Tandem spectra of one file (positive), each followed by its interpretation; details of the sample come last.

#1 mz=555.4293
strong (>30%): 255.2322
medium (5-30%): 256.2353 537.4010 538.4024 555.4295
Tentative composition C29H61O9+. The selected precursor is its M+2 isotope peak. (p = 0.74). Retention time: 6.9 min.

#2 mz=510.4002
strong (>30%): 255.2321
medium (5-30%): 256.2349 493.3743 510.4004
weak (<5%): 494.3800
Tentatively CCCCCCCCCCCCCC(=O)OCCOCCOCCOCCOCCOCCO or a related isomer (C26H52O8, [M+NH4]+). Likely class: Fatty Acyls. (p = 0.60). Retention time: 6.9 min.
Structure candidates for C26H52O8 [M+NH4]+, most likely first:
- 0.60 CCCCCCCCCCCCCC(=O)OCCOCCOCCOCCOCCOCCO
- 0.40 not listed
Peaks:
- 510.4004 C26H56NO8+ (precursor)
- 255.2321 C16H31O2+

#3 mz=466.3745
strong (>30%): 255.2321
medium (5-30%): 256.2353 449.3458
Tentatively CCCCCCCCCCCCCC(=O)OCCOCCOCCOCCOCCO or a related isomer (C24H48O7, [M+NH4]+). Likely class: Fatty Acyls. (p = 0.67). Retention time: 7.0 min.
Structure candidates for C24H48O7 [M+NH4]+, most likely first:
- 0.67 CCCCCCCCCCCCCC(=O)OCCOCCOCCOCCOCCO
- 0.33 not listed
Peaks:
- 449.3458 C24H49O7+
- 255.2321 C16H31O2+

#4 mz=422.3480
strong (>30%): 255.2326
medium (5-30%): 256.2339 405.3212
The ion is C22H48NO6+. Much of the strong signal is not assigned to this ion. Retention time: 7.0 min.

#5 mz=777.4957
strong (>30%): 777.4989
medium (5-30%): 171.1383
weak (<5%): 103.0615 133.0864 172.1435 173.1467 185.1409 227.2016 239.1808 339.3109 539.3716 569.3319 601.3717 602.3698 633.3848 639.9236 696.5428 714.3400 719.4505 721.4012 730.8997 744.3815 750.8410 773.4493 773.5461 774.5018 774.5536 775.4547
Tentative composition C38H74NaO14+. This scan alone may not settle the call. Retention time: 7.0 min.

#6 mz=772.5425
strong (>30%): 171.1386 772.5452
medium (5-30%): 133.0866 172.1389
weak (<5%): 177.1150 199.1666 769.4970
Tentatively CCCCCCCC(=O)OCCOCCOCCOCCOCCOCCOCCOCCOCCOCCOCCOC(=O)CCCCCCC or a related isomer (C38H74O14, [M+NH4]+). This scan alone may not settle the call. (p = 0.52). Retention time: 7.0 min.
Structure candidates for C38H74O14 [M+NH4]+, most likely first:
- 0.23 CCCCCCCC(=O)OCCOCCOCCOCCOCCOCCOCCOCCOCCOCCOCCOC(=O)CCCCCCC
- 0.19 CCCCCCCCCC(=O)OCCOCCOCCOCCOCCOCCOCCOCCOCCOCCOCCOC(=O)CCCCC
- 0.11 CCCCCCCC(=O)OCCOCCOCCOCCOCCOCCOCCOCCOCCOCCOCCOC(=O)C(CC)CCCC
- 0.04 CCCCC(CC)C(=O)OCCOCCOCCOCCOCCOCCOCCOCCOCCOCCOCCOC(=O)C(CC)CCCC
- 0.43 not listed
Peaks:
- 772.5452 C38H78NO14+ (precursor)
- 171.1386 C10H19O2+
- 133.0866 C6H13O3+

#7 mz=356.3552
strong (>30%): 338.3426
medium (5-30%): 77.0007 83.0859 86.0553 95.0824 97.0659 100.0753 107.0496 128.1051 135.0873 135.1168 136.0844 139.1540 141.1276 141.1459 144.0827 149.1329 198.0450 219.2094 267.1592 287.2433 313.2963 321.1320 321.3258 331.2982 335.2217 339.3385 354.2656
Fragments with one fitting formula: 141.1276 C9H17O+, 135.1168 C10H15+, 100.0753 C5H10NO+, 83.0859 C6H11+. Retention time: 7.1 min.

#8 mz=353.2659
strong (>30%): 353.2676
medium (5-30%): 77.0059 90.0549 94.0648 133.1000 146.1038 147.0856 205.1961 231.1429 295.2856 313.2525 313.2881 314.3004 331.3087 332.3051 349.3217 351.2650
The ion is C19H38NaO4+. Another ion of the same compound would help confirm this. Retention time: 7.2 min.

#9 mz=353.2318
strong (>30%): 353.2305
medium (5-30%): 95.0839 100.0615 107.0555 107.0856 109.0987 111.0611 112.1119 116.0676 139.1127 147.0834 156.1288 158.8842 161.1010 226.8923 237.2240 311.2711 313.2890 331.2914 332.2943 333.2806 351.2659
Tentative composition C20H33O5+. Another ion of the same compound would help confirm this. Retention time: 7.2 min.

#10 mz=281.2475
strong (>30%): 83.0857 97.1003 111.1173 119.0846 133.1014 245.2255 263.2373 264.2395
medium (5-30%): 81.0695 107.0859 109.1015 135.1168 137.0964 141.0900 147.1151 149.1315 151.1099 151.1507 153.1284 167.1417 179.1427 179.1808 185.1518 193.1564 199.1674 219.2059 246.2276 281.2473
Ion C18H33O2+, likely [M+H]+ of C18H32O2; structure open. Likely class: Fatty Acyls. (p = 0.81). Retention time: 7.3 min.
Peaks:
- 281.2473 C18H33O2+ (precursor)
- 263.2373 C18H31O+
- 245.2255 C18H29+
- 179.1427 C12H19O+
- 149.1315 C11H17+
- 141.0900 C8H13O2+
- 137.0964 C9H13O+
- 135.1168 C10H15+
- 133.1014 C10H13+
- 119.0846 C9H11+
- 111.1173 C8H15+
- 109.1015 C8H13+
- 107.0859 C8H11+
- 97.1003 C7H13+
- 83.0857 C6H11+
- 81.0695 C6H9+

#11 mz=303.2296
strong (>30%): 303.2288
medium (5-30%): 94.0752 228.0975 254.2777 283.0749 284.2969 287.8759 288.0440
Tentative composition C18H32NaO2+. This scan alone may not settle the call. Retention time: 7.3 min.

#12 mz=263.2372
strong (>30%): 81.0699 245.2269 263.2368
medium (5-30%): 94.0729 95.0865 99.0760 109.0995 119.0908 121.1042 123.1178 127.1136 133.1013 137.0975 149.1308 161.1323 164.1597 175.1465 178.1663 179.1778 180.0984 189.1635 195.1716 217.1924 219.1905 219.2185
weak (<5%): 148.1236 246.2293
The ion is C18H31O+. Retention time: 7.3 min.

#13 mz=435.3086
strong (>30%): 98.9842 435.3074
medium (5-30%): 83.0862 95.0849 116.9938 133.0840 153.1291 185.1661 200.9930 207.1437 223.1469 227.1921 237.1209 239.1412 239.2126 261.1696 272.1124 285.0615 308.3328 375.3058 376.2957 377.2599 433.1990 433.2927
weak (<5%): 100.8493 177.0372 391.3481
Tentatively CCCCCC=CCC=CCCCCCCCC(=O)OCCOCCOCCO or a related isomer (C24H44O5, [M+Na]+). Another ion of the same compound would help confirm this. (p = 0.63). Retention time: 7.3 min.
Peaks:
- 435.3074 C24H44NaO5+ (precursor)
- 261.1696 C13H25O5+
- 223.1469 C17H19+
- 95.0849 C7H11+
- 83.0862 C6H11+

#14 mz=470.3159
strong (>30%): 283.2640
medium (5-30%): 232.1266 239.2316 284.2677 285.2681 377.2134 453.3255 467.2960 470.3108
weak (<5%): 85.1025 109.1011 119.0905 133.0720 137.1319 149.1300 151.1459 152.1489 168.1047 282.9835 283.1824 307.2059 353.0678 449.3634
Tentative composition C22H48NO7S+. Retention time: 7.3 min.

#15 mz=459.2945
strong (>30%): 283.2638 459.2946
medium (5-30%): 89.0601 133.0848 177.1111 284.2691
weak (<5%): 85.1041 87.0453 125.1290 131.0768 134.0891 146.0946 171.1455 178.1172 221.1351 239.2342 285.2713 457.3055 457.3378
Tentative composition C24H43O8+. This scan alone may not settle the call. Retention time: 7.4 min.

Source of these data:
Organism or sample type: Homo sapiens
Mass spectrometer: maXis impact HD
Sample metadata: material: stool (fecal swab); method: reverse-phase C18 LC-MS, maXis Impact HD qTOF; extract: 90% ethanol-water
Study: American Gut Phase 1 - Metabolomics
Repository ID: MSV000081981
